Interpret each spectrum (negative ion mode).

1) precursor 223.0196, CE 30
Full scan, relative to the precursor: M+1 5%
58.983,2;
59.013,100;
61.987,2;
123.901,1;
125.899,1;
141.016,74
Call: Reads as salt cluster ion (C6H9O6Na2-). Elutes at 539 s.

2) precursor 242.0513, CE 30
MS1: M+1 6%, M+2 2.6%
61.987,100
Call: Tentative composition C6H12NO9-. A better scan would help confirm this. Elutes at 544 s.

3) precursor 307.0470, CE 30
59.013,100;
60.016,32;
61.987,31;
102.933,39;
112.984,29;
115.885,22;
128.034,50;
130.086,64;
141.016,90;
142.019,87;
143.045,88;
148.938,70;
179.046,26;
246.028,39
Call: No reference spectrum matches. No confident formula. Elutes at 515 s.

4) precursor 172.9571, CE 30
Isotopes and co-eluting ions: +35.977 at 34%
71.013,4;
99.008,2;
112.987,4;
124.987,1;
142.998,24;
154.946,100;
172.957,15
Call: Likely inorganic or metal-containing ion. Elutes at 504 s.

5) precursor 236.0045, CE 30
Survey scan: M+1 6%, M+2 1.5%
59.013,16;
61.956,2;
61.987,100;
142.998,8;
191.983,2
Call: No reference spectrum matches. Tentative formulas, best first: C6H6NO9- 0.81; C7H10NO4S2- 0.18. Under C6H6NO9-: fragments: 142.998 C5H3O5-, 59.013 C2H3O2-. Elutes at 512 s.

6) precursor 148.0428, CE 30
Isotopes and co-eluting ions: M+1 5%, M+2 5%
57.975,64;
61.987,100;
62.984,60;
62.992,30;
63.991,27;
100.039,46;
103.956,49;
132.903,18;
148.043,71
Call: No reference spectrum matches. No confident formula. Neutral losses: CH4S to 100.039. Elutes at 531 s.

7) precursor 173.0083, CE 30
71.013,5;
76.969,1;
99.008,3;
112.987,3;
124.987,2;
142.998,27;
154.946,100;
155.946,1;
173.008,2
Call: Tentative composition C6H5O6-. Another ion of the same compound would help confirm this. Much of the strong signal is not assigned to this ion. The spectrum may be mixed. Elutes at 513 s.

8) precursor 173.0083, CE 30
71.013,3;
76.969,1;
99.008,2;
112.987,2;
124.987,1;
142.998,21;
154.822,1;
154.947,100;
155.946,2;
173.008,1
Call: Composition C6H5O6-; not identified further. A better scan would help confirm this. Much of the strong signal is not assigned to this ion. The spectrum may be mixed. Elutes at 547 s.

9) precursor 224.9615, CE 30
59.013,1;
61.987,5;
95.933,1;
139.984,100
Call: Likely inorganic or metal-containing ion. Elutes at 540 s.

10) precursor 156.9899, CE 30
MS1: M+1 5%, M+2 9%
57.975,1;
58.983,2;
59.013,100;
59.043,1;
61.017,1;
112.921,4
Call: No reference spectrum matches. No confident formula. Neutral losses: H3PO4 to 59.013. Elutes at 535 s.

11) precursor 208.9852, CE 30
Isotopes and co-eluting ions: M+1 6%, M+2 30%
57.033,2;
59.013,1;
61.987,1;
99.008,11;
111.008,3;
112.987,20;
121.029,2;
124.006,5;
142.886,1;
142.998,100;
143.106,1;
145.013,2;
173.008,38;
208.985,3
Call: Likely Dehydroascorbic acid, O=C1OC(C(O)CO)C(=O)C1=O (C6H6O6, [M+Cl]-). Elutes at 532 s.
Possible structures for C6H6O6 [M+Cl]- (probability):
  Dehydroascorbic acid, O=C1OC(C(O)CO)C(=O)C1=O (0.80)
  something else (0.20)
Peak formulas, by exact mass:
  208.985: C6H6ClO6- (precursor)
  173.008: C6H5O6- (HCl lost)
  142.998: C5H3O5- (CH3ClO lost)
  112.987: C4HO4- (C2H5ClO2 lost)
  99.008: C4H3O3-

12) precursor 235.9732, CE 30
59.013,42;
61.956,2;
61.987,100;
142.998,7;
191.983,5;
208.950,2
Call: Reads as salt cluster ion (C4H8NO6PK-). The spectrum may be mixed. Elutes at 520 s.

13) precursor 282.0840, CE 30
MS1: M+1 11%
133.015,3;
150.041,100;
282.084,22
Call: [M-H]- of C10H13N5O5; best candidate, uncertain: Guanosine, Nc1nc2c(ncn2C2OC(CO)C(O)C2O)c(=O)[nH]1. Elutes at 511 s.
Possible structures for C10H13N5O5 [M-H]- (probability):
  Guanosine, Nc1nc2c(ncn2C2OC(CO)C(O)C2O)c(=O)[nH]1 (0.65)
  Crotonoside, Nc1nc(O)nc2c1ncn2C1OC(CO)C(O)C1O (0.06)
  something else (0.29)
Peak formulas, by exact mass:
  282.084: C10H12N5O5- (precursor)
  150.041: C5H4N5O-

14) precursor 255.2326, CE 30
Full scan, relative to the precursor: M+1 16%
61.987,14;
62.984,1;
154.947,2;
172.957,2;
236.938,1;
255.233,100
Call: Composition C16H31O2-; not identified further. Elutes at 513 s.

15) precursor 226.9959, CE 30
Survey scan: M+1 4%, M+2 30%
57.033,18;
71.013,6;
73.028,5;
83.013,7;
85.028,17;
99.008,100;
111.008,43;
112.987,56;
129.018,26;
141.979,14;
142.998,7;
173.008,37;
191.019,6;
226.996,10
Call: C6H8ClO7-; most likely C6H9ClO7 as [M-H]-. No structure assigned. Elutes at 542 s.
Possible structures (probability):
  O=C1OC(C(O)CO)C2(O)OC12O as [M+Cl]- (0.08)
  5-[(1S)-1,2-dihydroxyethyl]-4-hydroperoxyoxolane-2,3-dione, O=C1OC(C(O)CO)C(OO)C1=O as [M+Cl]- (0.07)
  5-[(1S)-1,2-dihydroxyethyl]-3,3-dihydroxyoxolane-2,4-dione, O=C1OC(C(O)CO)C(=O)C1(O)O as [M+Cl]- (0.06)
  O=C(O)C(O)C(O)C(Cl)C(O)C(=O)O as [M-H]- (in silico) (0.04)
  something else (0.75)
Peak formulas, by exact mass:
  226.996: C6H8ClO7- (precursor)
  191.019: C6H7O7- (HCl lost)
  173.008: C6H5O6- (H3ClO lost)
  142.998: C5H3O5- (CH5ClO2 lost)
  129.018: C5H5O4- (CH3ClO3 lost)
  112.987: C4HO4-
  111.008: C5H3O3-
  99.008: C4H3O3-
  85.028: C4H5O2-
  83.013: C4H3O2-
  73.028: C3H5O2-
  71.013: C3H3O2-
  57.033: C3H5O-

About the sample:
Sample origin: Mus musculus
MS platform: Thermo Q Exactive HF-X Orbitrap
Study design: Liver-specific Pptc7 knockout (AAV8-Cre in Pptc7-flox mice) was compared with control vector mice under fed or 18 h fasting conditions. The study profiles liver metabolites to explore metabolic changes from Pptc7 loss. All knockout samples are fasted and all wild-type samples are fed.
This injection: material: Liver; genotype: hepatic Pptc7 knockout; extract: acetonitrile/methanol/water 4/4/2; method: HILIC negative mode; treatment: fasting 18 h
Data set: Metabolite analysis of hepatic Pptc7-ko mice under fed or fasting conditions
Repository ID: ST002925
